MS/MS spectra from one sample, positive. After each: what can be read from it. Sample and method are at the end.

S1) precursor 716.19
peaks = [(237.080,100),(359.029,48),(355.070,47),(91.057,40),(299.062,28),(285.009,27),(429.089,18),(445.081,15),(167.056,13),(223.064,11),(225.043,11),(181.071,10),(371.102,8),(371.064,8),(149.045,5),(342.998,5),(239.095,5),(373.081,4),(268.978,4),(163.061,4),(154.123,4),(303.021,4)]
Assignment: Likely siloxane background ion. It comes off at 750 s.

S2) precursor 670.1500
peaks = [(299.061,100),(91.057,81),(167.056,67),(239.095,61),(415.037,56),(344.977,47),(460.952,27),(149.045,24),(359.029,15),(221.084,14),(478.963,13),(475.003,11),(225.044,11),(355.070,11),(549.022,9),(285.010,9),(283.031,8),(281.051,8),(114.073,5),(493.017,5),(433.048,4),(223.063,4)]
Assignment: Likely siloxane background ion. It comes off at 751 s.

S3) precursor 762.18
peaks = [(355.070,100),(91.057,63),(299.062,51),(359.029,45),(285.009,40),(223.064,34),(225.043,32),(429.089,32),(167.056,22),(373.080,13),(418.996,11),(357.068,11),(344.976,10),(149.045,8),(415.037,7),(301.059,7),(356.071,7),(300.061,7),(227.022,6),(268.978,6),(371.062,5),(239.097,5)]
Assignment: Likely siloxane background ion. It comes off at 751 s.

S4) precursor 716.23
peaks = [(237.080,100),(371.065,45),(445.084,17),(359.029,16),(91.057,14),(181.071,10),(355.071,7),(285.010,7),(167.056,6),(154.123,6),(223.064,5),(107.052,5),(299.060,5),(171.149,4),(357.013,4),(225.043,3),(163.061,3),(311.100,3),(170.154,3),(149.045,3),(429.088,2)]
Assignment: Likely siloxane background ion. This scan alone may not settle the call. It comes off at 752 s.

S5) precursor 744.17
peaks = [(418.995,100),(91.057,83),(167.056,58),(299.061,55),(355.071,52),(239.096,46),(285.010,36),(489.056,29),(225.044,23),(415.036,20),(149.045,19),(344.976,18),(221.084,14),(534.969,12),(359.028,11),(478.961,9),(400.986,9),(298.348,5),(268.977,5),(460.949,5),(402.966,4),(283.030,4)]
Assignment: Likely siloxane background ion. It comes off at 753 s.

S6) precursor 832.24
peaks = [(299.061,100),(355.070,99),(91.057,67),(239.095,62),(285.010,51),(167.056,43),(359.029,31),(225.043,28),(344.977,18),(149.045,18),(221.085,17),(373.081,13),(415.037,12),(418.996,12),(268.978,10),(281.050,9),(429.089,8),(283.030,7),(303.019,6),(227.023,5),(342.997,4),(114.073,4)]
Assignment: Likely siloxane background ion. It comes off at 754 s.

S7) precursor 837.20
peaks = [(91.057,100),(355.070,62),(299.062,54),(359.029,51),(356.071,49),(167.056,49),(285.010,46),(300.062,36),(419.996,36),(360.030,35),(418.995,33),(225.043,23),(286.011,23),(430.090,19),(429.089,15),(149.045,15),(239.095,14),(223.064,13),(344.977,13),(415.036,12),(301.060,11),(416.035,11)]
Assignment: Likely siloxane background ion. It comes off at 755 s.

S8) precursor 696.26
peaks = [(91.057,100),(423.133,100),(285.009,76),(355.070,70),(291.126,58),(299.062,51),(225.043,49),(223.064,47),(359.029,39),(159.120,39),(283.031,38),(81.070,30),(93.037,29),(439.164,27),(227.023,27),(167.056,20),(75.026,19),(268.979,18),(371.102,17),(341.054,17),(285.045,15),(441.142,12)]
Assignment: Likely siloxane background ion. It comes off at 756 s.

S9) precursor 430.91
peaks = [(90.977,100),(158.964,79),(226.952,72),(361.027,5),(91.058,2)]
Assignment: Likely inorganic or metal-containing ion. It comes off at 759 s.

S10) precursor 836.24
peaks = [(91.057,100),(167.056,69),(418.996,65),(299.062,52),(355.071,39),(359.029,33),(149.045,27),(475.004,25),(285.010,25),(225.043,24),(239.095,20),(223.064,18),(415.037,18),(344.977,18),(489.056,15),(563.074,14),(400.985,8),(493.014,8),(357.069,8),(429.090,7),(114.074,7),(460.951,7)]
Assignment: Likely siloxane background ion. It comes off at 762 s.

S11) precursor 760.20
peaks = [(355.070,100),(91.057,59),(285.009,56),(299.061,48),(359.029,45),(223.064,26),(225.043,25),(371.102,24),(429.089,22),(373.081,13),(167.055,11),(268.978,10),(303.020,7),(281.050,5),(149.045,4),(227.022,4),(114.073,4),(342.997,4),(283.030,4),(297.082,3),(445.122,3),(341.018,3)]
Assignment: Likely siloxane background ion. It comes off at 764 s.

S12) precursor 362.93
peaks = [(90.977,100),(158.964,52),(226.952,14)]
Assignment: Reads as salt cluster ion (C2H9O10SNa6+). It comes off at 765 s.

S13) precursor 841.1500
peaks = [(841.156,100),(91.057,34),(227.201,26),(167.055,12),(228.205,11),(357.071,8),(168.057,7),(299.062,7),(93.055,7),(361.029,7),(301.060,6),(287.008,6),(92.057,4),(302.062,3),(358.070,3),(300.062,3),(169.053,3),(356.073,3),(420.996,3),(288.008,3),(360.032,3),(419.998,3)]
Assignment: Low-mass fragments fit 93.055 C3H9O3+. It comes off at 767 s.

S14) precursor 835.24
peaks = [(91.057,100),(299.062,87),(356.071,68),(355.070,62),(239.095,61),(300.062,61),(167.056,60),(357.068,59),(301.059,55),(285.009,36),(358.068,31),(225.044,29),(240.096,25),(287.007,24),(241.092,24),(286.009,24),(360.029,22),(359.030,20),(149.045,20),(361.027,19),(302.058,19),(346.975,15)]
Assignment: Low-mass fragments fit 149.045 C5H9O5+. It comes off at 767 s.

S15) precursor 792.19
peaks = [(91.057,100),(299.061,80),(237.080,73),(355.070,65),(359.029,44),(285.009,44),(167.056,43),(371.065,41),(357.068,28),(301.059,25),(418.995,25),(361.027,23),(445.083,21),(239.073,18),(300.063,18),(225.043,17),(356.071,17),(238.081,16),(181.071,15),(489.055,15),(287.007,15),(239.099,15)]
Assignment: Likely siloxane background ion. It comes off at 768 s.

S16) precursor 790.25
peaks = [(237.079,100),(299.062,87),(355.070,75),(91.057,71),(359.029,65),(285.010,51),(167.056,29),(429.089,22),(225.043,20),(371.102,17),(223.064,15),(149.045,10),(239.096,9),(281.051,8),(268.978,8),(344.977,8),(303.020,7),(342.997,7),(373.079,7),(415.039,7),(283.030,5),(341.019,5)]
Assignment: Likely siloxane background ion. It comes off at 768 s.

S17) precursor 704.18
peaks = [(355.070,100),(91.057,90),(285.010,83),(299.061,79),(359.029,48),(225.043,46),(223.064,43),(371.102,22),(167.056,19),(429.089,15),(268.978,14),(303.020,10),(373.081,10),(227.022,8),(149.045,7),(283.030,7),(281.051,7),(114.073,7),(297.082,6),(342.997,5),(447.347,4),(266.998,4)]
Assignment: Likely siloxane background ion. It comes off at 769 s.

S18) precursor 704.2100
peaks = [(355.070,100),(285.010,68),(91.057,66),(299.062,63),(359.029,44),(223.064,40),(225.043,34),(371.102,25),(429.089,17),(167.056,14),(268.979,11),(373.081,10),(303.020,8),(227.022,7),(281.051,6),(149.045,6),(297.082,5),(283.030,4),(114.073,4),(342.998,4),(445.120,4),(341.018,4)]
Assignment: Likely siloxane background ion. It comes off at 772 s.

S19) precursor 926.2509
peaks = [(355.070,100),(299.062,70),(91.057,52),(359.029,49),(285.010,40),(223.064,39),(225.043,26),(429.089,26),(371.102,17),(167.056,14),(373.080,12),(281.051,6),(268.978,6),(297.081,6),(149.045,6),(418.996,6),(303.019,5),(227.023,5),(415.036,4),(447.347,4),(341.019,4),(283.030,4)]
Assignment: Likely siloxane background ion. It comes off at 772 s.

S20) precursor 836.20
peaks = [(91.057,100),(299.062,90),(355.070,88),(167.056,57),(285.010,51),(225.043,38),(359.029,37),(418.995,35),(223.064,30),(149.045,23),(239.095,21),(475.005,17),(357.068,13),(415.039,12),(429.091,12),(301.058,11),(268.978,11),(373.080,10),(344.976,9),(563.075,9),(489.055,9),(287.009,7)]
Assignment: Likely siloxane background ion. It comes off at 772 s.

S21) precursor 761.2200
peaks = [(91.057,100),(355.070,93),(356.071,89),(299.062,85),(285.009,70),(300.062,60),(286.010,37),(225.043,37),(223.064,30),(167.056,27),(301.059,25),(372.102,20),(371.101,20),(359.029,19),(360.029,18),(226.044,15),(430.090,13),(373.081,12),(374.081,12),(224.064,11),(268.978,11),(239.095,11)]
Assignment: Not annotated. It comes off at 774 s.

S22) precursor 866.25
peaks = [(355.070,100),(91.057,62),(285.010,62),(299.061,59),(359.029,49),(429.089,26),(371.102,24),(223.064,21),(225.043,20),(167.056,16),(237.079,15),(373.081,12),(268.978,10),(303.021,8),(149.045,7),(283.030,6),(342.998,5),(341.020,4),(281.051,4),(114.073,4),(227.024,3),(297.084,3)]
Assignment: Likely siloxane background ion. It comes off at 774 s.

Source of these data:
Source given for the study: environmental samples
MS platform: Q Exactive
Preparation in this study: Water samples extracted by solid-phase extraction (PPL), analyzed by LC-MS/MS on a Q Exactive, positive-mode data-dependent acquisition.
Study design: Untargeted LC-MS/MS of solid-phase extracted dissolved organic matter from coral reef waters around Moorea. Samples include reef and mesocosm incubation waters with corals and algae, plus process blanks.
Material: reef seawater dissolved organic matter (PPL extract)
Setting: coral reef, Moorea
Extract: solid-phase extraction (PPL)
Dataset: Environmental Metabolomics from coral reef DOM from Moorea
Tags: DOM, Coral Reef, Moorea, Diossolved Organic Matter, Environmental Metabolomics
